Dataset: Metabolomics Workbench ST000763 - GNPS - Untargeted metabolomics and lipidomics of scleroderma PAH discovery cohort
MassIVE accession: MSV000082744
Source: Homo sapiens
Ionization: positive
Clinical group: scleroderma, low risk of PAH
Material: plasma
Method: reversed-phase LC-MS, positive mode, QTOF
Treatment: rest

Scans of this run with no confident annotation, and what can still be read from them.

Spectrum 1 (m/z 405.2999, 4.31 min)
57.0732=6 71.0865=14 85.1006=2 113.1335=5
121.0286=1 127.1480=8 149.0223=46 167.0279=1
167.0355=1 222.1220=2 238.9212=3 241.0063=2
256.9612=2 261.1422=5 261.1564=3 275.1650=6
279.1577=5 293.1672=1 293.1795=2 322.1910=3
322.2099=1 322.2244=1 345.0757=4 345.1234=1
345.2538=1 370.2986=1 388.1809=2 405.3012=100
The ion is C25H41O4+. A better scan would help confirm this.

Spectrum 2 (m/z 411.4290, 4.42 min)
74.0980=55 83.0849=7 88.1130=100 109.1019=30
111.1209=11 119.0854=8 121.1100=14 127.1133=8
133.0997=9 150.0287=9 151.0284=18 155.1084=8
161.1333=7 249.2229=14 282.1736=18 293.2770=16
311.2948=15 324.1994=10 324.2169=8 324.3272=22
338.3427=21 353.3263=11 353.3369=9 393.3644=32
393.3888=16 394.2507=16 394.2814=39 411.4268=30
Best ion formula, uncertain: C26H55N2O+.

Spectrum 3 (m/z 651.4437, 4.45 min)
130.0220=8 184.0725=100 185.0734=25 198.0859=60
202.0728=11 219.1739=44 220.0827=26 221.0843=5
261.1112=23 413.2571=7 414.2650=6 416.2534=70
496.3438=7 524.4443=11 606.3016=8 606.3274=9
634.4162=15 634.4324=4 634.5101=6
Tentative formulas, best first: C36H60N4NaO5+, score 0.17.

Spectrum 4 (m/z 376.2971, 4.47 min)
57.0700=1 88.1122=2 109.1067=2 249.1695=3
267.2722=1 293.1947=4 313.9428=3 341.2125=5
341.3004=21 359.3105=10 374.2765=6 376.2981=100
By mass alone: 88.1122 C5H14N+, 57.0700 C4H9+.

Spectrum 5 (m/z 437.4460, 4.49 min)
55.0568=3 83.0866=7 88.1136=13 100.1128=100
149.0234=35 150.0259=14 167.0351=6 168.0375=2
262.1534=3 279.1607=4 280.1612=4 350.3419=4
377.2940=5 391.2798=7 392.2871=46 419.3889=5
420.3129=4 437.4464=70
Likely formula C28H56N2O ([M+H]+, ion C28H57N2O+).

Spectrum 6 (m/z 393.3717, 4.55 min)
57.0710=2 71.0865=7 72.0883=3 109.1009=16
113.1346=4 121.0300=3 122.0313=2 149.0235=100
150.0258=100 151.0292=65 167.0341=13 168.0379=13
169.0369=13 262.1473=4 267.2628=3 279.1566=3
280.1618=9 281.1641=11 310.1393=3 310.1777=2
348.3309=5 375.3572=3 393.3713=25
Best ion formula, uncertain: C26H49O2+. This ion alone may not settle the call. Some main peaks are unassigned, so the spectrum may be mixed.

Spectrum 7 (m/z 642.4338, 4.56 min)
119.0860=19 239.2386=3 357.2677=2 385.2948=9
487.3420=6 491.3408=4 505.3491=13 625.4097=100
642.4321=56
Mass differences fit NH3 to 625.4097. By mass alone: 119.0860 C9H11+.

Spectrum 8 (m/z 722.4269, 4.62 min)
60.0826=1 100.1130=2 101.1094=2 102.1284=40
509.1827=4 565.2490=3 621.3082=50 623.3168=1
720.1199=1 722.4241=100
By mass alone: 102.1284 C6H16N+. Tentative formulas, best first: C33H65NNaO14+, score 0.09; C39H66NO7P2+, score 0.09.

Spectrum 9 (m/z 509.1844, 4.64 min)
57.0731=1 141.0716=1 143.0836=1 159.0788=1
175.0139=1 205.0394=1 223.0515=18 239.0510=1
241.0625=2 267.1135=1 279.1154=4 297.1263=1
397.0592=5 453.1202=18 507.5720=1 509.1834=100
Reads as metal adduct ion.

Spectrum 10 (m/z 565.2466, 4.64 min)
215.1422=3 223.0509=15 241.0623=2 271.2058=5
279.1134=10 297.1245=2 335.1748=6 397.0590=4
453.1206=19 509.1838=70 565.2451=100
Best ion formula, uncertain: C29H43O7P2+.
Peaks:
  565.2451: C29H43O7P2+ precursor
  509.1838: C25H35O7P2+ (C4H8 lost)
  453.1206: C21H27O7P2+ (C8H16 lost)
  397.0590: C17H19O7P2+ (C12H24 lost)
  335.1748: C12H33O6P2+
  271.2058: C19H27O+

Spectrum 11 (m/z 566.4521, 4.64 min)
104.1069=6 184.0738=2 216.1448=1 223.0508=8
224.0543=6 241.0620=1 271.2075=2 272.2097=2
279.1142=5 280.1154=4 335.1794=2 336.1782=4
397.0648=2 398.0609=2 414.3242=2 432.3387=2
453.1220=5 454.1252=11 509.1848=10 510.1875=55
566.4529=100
Best ion formula, uncertain: C30H65NO6P+.

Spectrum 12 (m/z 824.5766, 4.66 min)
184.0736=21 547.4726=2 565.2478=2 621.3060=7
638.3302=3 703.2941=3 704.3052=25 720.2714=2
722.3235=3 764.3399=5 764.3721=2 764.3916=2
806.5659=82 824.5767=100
Tentatively the lipid PC 38:5;O (C46H82NO9P, [M+H]+).
Peaks:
  824.5767: C46H83NO9P+ precursor
  806.5659: C46H81NO8P+ (H2O lost)
  184.0736: C5H15NO4P+

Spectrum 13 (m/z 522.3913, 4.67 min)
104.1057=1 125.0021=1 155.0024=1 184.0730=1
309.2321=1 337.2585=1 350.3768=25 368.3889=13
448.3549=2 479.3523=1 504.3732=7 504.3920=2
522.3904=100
Tentatively the lipid LPE O-22:1 (C27H56NO6P, [M+H]+).
Peaks:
  522.3904: C27H57NO6P+ precursor
  448.3549: C24H51NO4P+ (C3H6O2 lost)
  368.3889: C24H50NO+ (C3H7O5P lost)
  350.3768: C24H48N+ (C3H9O6P lost)
  184.0730: C5H15NO4P+

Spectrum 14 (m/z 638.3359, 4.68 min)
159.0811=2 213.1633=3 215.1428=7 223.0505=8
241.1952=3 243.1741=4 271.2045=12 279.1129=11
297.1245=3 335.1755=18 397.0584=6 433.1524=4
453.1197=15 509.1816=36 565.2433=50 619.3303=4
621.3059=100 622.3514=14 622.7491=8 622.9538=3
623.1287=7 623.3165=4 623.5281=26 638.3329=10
Best ion formula, uncertain: C33H54NO7P2+. This ion alone may not settle the call.

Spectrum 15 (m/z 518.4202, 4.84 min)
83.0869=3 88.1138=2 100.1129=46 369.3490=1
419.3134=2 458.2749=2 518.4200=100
Tentative formulas, best first: C32H56NO4+, score 0.51. Assuming C32H56NO4+: peaks explained: 419.3134 C26H43O4+, 100.1129 C6H14N+.

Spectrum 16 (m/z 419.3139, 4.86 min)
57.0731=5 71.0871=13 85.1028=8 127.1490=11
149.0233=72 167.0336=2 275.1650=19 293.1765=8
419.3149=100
[M+H]+ of C26H42O4; probably Diisononyl phthalate, CC(C)CCCCCCOC(=O)c1ccccc1C(=O)OCCCCCCC(C)C or a near isomer. Likely class: Benzene and substituted derivatives.
Structure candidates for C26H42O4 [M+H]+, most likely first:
  Diisononyl phthalate, CC(C)CCCCCCOC(=O)c1ccccc1C(=O)OCCCCCCC(C)C (0.76)
  Bis(3,5,5-trimethylhexyl) phthalate, CC(CCOC(=O)c1ccccc1C(=O)OCCC(C)CC(C)(C)C)CC(C)(C)C (0.08)
  something else (0.16)
Peaks:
  419.3149: C26H43O4+ precursor
  293.1765: C17H25O4+ (C9H18 lost)
  275.1650: C17H23O3+ (C9H20O lost)
  149.0233: C8H5O3+
  127.1490: C9H19+

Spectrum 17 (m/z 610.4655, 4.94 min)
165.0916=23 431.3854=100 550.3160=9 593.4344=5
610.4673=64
Best ion formula, uncertain: C35H64NO7+. A better scan would help confirm this.

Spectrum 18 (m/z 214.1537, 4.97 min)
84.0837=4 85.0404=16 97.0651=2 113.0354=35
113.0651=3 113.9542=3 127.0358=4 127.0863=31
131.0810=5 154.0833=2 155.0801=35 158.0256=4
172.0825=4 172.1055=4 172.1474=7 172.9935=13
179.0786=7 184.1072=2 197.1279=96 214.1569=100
Mass differences fit NH3 to 197.1279, C3H9N to 155.0801. By mass alone: 131.0810 C5H11N2O2+.

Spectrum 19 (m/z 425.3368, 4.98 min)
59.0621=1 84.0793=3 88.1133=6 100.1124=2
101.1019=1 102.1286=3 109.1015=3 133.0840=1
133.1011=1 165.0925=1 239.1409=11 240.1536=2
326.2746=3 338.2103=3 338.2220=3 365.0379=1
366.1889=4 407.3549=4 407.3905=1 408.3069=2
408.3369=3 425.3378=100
By mass alone: 109.1015 C8H13+, 102.1286 C6H16N+, 100.1124 C6H14N+.
